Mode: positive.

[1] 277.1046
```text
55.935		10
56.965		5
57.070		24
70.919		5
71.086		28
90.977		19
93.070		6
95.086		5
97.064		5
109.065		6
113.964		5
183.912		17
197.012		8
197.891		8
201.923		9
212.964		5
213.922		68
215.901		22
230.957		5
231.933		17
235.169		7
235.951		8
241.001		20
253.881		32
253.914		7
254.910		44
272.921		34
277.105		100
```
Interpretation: Tentative composition C13H18NaO5+. This scan alone may not settle the call. Some main peaks are unassigned, so the spectrum may be mixed. RT 1.8 min.

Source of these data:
Mass spectrometer: Q Exactive
Run type: standard
Method: C18 positive ESI Q Exactive Plus
Dataset: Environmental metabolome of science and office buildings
Keywords: built environment
Repository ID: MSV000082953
